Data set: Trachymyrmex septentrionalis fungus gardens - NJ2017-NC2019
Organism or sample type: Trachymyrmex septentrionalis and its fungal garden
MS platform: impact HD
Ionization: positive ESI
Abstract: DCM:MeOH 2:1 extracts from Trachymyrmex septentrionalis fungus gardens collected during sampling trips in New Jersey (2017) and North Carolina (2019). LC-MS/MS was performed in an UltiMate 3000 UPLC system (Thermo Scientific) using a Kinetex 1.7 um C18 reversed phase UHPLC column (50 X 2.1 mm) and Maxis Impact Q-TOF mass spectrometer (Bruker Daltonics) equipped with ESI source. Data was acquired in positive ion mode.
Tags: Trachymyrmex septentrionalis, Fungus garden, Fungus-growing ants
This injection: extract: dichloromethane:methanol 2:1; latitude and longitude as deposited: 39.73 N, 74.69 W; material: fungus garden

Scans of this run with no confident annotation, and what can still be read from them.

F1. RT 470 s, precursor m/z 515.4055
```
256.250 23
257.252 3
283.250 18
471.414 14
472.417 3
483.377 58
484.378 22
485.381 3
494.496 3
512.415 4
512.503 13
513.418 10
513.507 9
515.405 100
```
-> Precursor loses CH4O to 483.377, CO2 to 471.414. No confident formula. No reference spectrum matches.

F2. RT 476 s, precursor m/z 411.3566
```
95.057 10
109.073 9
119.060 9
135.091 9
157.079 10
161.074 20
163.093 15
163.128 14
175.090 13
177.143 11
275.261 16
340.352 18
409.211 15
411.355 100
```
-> By mass alone: 135.091 C8H11N2+, 119.060 C7H7N2+. No confident formula. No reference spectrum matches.

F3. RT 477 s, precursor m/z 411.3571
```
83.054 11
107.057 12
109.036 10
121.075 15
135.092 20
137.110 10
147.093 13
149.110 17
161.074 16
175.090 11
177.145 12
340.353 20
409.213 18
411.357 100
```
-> By mass alone: 135.092 C8H11N2+. No confident formula. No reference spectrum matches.

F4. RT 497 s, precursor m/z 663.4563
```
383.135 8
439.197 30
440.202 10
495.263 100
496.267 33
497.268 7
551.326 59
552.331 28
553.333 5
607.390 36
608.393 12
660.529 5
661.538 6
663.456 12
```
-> The ion is C42H64O4P+.

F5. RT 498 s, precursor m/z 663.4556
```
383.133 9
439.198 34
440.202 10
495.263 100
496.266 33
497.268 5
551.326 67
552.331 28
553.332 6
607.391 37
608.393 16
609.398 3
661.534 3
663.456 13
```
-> The ion is C42H64O4P+. A better scan would help confirm this.

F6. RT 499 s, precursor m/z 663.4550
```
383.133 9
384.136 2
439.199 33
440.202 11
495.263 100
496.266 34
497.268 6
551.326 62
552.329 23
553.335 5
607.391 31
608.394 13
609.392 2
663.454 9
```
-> The ion is C42H64O4P+. A better scan would help confirm this.

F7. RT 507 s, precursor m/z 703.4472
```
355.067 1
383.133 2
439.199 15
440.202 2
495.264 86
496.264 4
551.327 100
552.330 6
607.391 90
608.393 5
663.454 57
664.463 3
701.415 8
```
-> Tentative composition C42H65NaO5P+.
Assigned peaks: 495.264: C28H41NaO4P+; 607.391: C38H56O4P+ (loss of C4H9NaO); 663.454: C42H64O4P+ (loss of HNaO)

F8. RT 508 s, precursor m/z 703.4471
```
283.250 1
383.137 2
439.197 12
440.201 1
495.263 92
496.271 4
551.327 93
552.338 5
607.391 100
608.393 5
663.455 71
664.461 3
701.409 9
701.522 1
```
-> Tentative composition C42H65NaO5P+.
Assigned peaks: 495.263: C28H41NaO4P+; 551.327: C32H49NaO4P+; 607.391: C38H56O4P+ (loss of C4H9NaO); 663.455: C42H64O4P+ (loss of HNaO)

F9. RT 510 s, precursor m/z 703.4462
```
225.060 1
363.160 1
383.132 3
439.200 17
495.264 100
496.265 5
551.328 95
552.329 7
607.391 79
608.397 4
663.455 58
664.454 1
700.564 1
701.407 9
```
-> Tentative composition C42H65NaO5P+.
Assigned peaks: 439.200: C24H33NaO4P+; 495.264: C28H41NaO4P+; 551.328: C34H48O4P+; 663.455: C42H64O4P+ (loss of HNaO)

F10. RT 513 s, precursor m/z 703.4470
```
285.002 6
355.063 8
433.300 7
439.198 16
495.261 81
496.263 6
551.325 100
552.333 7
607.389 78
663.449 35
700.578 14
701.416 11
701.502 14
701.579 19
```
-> Tentative composition C42H65NaO5P+.

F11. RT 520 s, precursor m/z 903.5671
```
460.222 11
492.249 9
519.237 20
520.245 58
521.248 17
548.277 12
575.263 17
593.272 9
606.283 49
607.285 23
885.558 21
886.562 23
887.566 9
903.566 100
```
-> Tentative composition C55H75N4O7+. A better scan would help confirm this.
Assigned peaks: 460.222: C24H32N2O7+•; 492.249: C28H34N3O5+; 519.237: C31H35O7+; 520.245: C29H34N3O6+; 575.263: C32H37N3O7+•; 606.283: C36H38N4O5+•; 886.562: C55H74N4O6+•; 903.566: C55H75N4O7+ precursor

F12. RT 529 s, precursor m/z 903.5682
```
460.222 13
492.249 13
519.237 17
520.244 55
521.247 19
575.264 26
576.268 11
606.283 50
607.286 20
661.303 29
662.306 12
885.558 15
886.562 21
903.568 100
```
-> Tentative composition C55H75N4O7+. A better scan would help confirm this.
Assigned peaks: 460.222: C27H30N3O4+; 492.249: C28H34N3O5+; 519.237: C31H35O7+; 520.244: C29H34N3O6+; 575.264: C35H35N4O4+; 661.303: C39H41N4O6+; 886.562: C55H74N4O6+•; 903.568: C55H75N4O7+ precursor

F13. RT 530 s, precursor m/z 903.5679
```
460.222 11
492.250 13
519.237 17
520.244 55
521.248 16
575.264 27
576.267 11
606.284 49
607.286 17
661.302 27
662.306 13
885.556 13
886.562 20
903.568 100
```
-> Ion C55H75N4O7+, likely [M+H]+ of C55H74N4O7; structure open. Class: Tetrapyrroles and derivatives. A better scan would help confirm this.
Assigned peaks: 460.222: C24H32N2O7+•; 492.250: C28H34N3O5+; 519.237: C31H35O7+; 520.244: C29H34N3O6+; 575.264: C35H35N4O4+; 661.302: C39H41N4O6+; 886.562: C55H74N4O6+•; 903.568: C55H75N4O7+ precursor

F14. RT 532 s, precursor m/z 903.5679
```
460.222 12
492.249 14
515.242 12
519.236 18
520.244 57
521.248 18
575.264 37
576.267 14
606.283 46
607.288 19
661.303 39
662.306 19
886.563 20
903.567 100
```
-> Ion C55H75N4O7+, likely [M+H]+ of C55H74N4O7; structure open. A better scan would help confirm this.
Assigned peaks: 460.222: C24H32N2O7+•; 492.249: C28H34N3O5+; 515.242: C32H35O6+; 520.244: C29H34N3O6+; 575.264: C35H35N4O4+; 606.283: C36H38N4O5+•; 661.303: C39H41N4O6+; 886.563: C55H74N4O6+•; 903.567: C55H75N4O7+ precursor

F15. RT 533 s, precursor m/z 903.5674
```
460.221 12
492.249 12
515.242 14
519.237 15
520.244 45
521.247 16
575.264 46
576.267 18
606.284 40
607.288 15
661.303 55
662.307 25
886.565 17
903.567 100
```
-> Tentative composition C55H75N4O7+. A better scan would help confirm this.
Assigned peaks: 460.221: C24H32N2O7+•; 492.249: C28H34N3O5+; 515.242: C32H35O6+; 520.244: C29H34N3O6+; 575.264: C35H35N4O4+; 606.284: C38H40NO6+; 661.303: C39H41N4O6+; 903.567: C55H75N4O7+ precursor

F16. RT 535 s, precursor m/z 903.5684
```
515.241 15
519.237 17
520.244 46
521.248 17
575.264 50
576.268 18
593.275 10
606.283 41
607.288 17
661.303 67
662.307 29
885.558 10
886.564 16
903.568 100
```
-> Tentative composition C55H75N4O7+. The call may need more than this one scan.
Assigned peaks: 520.244: C29H34N3O6+; 575.264: C35H35N4O4+; 593.275: C35H37N4O5+; 661.303: C39H41N4O6+; 903.568: C55H75N4O7+ precursor

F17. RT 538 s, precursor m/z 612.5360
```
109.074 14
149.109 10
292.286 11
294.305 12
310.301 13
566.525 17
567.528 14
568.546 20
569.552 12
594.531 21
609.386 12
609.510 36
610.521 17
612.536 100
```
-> Precursor loses CO2 to 568.546. No confident formula. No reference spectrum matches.

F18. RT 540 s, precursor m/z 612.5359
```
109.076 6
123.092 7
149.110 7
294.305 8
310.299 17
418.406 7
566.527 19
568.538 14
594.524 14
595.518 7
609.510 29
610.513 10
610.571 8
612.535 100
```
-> Precursor loses H2O to 594.524. By mass alone: 123.092 C7H11N2+, 109.076 C6H9N2+. No confident formula. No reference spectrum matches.

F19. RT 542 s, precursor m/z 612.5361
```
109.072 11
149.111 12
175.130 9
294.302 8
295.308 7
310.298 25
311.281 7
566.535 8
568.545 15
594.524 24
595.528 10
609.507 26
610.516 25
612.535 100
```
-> Precursor loses H2O to 594.524, CO2 to 568.545. No confident formula. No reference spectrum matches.

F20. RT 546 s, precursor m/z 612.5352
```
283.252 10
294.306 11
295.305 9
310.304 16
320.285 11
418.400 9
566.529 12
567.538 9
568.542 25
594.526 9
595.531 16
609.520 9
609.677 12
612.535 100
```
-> Precursor loses CH2O2 to 566.529. No confident formula. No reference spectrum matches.

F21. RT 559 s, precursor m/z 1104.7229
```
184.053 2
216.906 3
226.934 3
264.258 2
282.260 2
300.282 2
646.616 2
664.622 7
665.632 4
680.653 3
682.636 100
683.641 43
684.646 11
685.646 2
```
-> [M+H]+ of C54H106NO19P; a weak lead is MIPC-D (C24), CCCCCCCCCCCCCCCCCCCCCC(O)C(O)C(=O)NC(COP(=O)(O)OC1C(O)C(O)C(O)C(O)C1OC1OC(CO)C(O)C(O)C1O)C(O)C(O)CCCCCCCCCCCCCC or something close to it.
Chance of each structure for C54H106NO19P [M+H]+: MIPC-D (C24), CCCCCCCCCCCCCCCCCCCCCC(O)C(O)C(=O)NC(COP(=O)(O)OC1C(O)C(O)C(O)C(O)C1OC1OC(CO)C(O)C(O)C1O)C(O)C(O)CCCCCCCCCCCCCC: 0.10; other: 0.90
Assigned peaks: 664.622: C42H82NO4+; 682.636: C42H84NO5+

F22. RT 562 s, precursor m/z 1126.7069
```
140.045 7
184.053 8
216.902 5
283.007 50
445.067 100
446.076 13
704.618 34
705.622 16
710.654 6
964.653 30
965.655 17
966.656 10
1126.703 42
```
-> Precursor loses C6H10O5 to 964.653. By mass alone: 140.045 C5H6N3O2+. No confident formula. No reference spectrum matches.

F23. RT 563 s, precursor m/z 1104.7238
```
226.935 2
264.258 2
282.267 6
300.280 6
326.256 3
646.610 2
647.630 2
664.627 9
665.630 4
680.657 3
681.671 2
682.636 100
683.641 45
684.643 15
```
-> [M+H]+ of C54H106NO19P; a weak lead is MIPC-D (C24), CCCCCCCCCCCCCCCCCCCCCC(O)C(O)C(=O)NC(COP(=O)(O)OC1C(O)C(O)C(O)C(O)C1OC1OC(CO)C(O)C(O)C1O)C(O)C(O)CCCCCCCCCCCCCC or something close to it.
Chance of each structure for C54H106NO19P [M+H]+: MIPC-D (C24), CCCCCCCCCCCCCCCCCCCCCC(O)C(O)C(=O)NC(COP(=O)(O)OC1C(O)C(O)C(O)C(O)C1OC1OC(CO)C(O)C(O)C1O)C(O)C(O)CCCCCCCCCCCCCC: 0.10; other: 0.90
Assigned peaks: 682.636: C42H84NO5+
